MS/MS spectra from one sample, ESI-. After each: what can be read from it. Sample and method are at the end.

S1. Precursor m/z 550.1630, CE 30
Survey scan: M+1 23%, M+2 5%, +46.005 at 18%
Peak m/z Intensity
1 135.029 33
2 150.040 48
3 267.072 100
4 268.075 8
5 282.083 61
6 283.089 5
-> Formula candidates: C28H28N3O7S- (score 0.68, explains 97%). The first would be C28H29N3O7S as [M-H]-. Under C28H28N3O7S-: fragments: 150.040 C4H8NO5-, 135.029 C4H7O5-. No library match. RT = 485 s

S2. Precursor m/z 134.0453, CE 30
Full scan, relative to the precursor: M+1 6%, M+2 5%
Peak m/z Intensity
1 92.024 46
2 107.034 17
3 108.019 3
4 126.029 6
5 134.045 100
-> Ion formula C4H8NO4-; adduct and structure open. A better scan would help confirm this. RT = 484 s

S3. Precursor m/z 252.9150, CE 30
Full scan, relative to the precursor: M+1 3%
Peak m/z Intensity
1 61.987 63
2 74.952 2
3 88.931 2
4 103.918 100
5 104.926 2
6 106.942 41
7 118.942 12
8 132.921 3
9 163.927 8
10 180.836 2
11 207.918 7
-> Reads as inorganic or metal-containing ion. Confidence 0.80. RT = 478 s

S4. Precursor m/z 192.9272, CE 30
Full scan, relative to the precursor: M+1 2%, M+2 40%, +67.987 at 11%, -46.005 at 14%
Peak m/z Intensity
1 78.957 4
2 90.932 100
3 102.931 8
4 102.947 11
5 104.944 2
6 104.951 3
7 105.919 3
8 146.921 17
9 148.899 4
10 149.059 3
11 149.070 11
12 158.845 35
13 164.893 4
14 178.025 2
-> Reads as inorganic or metal-containing ion. Confidence 0.80. RT = 476 s

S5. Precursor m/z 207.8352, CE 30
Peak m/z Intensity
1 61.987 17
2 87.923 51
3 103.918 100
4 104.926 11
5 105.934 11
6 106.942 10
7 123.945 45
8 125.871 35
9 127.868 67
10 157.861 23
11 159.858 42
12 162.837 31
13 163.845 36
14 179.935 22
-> Reads as inorganic or metal-containing ion. Confidence 0.80. The spectrum may be mixed. RT = 472 s

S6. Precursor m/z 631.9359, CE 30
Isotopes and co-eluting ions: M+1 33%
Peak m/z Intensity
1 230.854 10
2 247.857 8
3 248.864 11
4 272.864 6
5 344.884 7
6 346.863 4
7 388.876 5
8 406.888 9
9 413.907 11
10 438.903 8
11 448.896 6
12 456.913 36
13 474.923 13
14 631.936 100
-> Reads as inorganic or metal-containing ion. Confidence 0.80. RT = 483 s

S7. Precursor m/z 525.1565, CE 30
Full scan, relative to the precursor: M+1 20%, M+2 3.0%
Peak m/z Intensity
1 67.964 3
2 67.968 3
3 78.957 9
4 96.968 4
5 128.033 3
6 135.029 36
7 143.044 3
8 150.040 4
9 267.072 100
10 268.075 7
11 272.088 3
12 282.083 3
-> No formula scored well. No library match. RT = 488 s

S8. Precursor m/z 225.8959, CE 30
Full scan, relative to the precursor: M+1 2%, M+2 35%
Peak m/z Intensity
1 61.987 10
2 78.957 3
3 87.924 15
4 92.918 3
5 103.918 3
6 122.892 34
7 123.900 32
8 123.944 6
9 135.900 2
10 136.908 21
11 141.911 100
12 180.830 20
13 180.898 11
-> Reads as inorganic or metal-containing ion. Confidence 0.80. RT = 481 s

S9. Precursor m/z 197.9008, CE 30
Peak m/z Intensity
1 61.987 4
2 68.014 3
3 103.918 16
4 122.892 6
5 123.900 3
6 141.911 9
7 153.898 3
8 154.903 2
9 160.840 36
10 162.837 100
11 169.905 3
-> Reads as inorganic or metal-containing ion. Confidence 0.80. The spectrum may be mixed. RT = 468 s

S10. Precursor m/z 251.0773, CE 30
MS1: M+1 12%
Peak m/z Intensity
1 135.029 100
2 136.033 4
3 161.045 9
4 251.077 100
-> Ion formula C10H11N4O4-; adduct and structure open. A better scan would help confirm this. RT = 486 s

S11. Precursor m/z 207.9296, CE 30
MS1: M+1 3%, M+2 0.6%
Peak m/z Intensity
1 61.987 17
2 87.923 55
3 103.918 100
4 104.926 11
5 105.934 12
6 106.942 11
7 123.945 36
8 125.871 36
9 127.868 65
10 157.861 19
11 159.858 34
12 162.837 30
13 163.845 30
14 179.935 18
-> Reads as inorganic or metal-containing ion. Confidence 0.80. RT = 472 s

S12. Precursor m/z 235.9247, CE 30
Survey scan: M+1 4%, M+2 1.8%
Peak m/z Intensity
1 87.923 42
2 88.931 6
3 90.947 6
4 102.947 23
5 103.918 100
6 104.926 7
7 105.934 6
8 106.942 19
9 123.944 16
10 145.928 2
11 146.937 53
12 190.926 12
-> Reads as inorganic or metal-containing ion. Confidence 0.80. RT = 480 s

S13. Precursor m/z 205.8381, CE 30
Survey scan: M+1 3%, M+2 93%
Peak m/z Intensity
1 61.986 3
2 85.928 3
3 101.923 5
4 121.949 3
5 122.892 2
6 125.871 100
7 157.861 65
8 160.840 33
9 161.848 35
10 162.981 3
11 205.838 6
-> Reads as inorganic or metal-containing ion. Confidence 0.80. RT = 468 s

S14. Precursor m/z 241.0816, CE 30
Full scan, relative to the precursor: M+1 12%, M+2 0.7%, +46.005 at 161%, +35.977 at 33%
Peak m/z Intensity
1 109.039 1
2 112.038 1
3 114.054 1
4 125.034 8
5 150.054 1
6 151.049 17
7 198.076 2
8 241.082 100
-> Tentatively Thymidine, Cc1cn(C2CC(O)C(CO)O2)c(=O)[nH]c1=O (C10H14N2O5, [M-H]-). Another ion of the same compound would help confirm this. Confidence 0.67. RT = 489 s.
Peaks: m/z 241.082 C10H13N2O5- (precursor) | m/z 198.076 C9H12NO4- (HNCO lost) | m/z 151.049 C7H7N2O2- (C3H6O3 lost) | m/z 150.054 C8H8NO2- (C2H5NO3 lost)

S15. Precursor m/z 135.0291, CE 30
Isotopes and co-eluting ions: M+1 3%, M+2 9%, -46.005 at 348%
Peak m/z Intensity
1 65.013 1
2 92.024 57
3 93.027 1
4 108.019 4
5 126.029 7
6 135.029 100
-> Ion formula C4H7O5-; adduct and structure open. Possibly formed in the source. RT = 488 s

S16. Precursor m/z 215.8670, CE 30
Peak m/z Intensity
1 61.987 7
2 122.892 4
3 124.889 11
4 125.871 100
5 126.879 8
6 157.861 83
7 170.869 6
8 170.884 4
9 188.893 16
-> Reads as inorganic or metal-containing ion. Confidence 0.80. RT = 474 s

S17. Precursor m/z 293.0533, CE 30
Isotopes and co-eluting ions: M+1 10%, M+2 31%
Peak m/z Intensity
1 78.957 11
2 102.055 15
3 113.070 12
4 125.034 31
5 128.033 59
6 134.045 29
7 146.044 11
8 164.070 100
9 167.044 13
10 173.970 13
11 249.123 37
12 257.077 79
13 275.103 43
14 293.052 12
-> Ion formula C10H14ClN2O6-; adduct and structure open. A better scan would help confirm this. RT = 489 s

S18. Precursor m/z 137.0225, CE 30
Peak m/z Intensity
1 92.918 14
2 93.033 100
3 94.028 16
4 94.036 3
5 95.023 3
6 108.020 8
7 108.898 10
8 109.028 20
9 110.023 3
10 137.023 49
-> Mass differences fit CO to 109.028, CO2 to 93.033. No formula scored well. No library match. RT = 470 s

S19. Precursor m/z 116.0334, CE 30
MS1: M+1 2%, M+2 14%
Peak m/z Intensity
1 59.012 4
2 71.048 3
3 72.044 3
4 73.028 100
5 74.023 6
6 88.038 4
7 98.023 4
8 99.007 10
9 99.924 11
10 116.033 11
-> Mass differences fit NH3 to 99.007, HNCO to 73.028. No formula scored well. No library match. RT = 480 s

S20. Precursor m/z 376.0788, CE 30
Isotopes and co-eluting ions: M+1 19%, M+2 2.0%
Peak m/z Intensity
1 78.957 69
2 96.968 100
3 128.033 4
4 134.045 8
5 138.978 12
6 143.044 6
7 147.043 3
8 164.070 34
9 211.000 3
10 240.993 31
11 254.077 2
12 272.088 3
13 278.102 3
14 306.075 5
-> Likely formula C14H20NO9P ([M-H]-, ion C14H19NO9P-). Much of the strong signal is not assigned to this ion. RT = 488 s

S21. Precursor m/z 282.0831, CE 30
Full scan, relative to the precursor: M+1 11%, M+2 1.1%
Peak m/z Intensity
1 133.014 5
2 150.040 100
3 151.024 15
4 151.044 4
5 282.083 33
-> Likely Guanosine, Nc1nc2c(ncn2C2OC(CO)C(O)C2O)c(=O)[nH]1 or a close isomer (C10H13N5O5, [M-H]-). Confidence 0.82. RT = 485 s.
Candidates for C10H13N5O5 [M-H]-, with the chance of each: Guanosine, Nc1nc2c(ncn2C2OC(CO)C(O)C2O)c(=O)[nH]1 32% | Crotonoside, Nc1nc(O)nc2c1ncn2C1OC(CO)C(O)C1O 6% | none of these 62%
Peaks: m/z 282.083 C10H12N5O5- (precursor) | m/z 151.024 C5H3N4O2- (C5H9NO3 lost) | m/z 133.014 C4H5O5- (C6H7N5 lost)

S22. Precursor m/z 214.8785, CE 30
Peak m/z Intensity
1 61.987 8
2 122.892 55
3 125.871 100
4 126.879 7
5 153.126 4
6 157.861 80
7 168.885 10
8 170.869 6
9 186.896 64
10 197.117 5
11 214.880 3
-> Reads as inorganic or metal-containing ion. Confidence 0.80. RT = 478 s

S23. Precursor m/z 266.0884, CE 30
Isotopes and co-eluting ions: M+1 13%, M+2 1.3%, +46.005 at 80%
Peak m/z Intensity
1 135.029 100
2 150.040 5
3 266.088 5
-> Ion formula C10H12N5O4-; adduct and structure open. A better scan would help confirm this. RT = 485 s

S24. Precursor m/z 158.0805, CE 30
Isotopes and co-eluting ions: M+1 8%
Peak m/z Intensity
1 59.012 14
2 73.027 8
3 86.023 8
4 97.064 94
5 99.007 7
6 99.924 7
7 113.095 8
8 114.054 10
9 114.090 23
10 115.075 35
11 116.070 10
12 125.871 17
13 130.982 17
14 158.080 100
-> Mass differences fit C2H2O to 116.070, HNCO to 115.075, CO2 to 114.090. No formula scored well. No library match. RT = 473 s

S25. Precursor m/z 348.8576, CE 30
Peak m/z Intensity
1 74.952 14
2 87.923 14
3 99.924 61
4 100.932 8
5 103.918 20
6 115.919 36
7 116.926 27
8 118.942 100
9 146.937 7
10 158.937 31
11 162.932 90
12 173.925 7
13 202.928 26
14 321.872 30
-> Reads as inorganic or metal-containing ion. Confidence 0.80. RT = 478 s

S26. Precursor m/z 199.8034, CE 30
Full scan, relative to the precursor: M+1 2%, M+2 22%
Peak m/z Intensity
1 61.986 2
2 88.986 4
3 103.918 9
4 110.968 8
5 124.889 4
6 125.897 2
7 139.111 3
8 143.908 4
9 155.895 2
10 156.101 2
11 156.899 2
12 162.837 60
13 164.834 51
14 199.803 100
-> Reads as inorganic or metal-containing ion. A better scan would help confirm this. Confidence 0.78. RT = 471 s

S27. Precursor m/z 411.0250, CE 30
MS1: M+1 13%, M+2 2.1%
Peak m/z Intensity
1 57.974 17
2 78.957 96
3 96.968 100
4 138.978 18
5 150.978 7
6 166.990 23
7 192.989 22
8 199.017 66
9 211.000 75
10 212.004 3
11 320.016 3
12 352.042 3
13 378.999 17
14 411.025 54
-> Ion formula C12H16N2O10PS-; adduct and structure open. Confidence 0.92. RT = 489 s.
Peaks: m/z 411.025 C12H16N2O10PS- (precursor) | m/z 378.999 C11H12N2O9PS- (CH4O lost) | m/z 211.000 C5H8O7P- | m/z 199.017 C7H7N2O3S- | m/z 192.989 C5H6O6P- | m/z 150.978 C3H4O5P- | m/z 138.978 C2H4O5P-

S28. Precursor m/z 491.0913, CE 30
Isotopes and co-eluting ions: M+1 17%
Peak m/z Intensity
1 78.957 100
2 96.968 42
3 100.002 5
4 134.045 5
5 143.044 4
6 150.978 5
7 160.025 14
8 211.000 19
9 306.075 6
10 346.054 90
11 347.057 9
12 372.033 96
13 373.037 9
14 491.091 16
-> Ion formula C15H20N6O11P-; adduct and structure open. Likely class: Purine nucleotides. Confidence 0.99. RT = 487 s.
Peaks: m/z 491.091 C15H20N6O11P- (precursor) | m/z 372.033 C11H11N5O8P- (C4H9NO3 lost) | m/z 346.054 C10H13N5O7P- (C5H7NO4 lost) | m/z 306.075 C12H13N5O3P- (C3H7NO8 lost) | m/z 211.000 C5H8O7P- | m/z 134.045 C4H8NO4-

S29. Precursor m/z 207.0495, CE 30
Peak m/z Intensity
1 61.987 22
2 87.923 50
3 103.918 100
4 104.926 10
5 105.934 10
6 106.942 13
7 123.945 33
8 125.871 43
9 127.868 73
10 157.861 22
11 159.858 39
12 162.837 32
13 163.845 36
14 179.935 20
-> Reads as inorganic or metal-containing ion. Confidence 0.80. The spectrum may be mixed. RT = 469 s

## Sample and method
Source: Homo sapiens
This injection: treatment: nicotinamide 10 mM for 6 h, then pyruvate deprivation; material: colorectal cancer cells; method: negative mode, HSS T3 reversed phase; time: 72 h pyruvate deprivation; strain: RKO; genotype: SIRT3 knockdown (shSIRT3)
Title: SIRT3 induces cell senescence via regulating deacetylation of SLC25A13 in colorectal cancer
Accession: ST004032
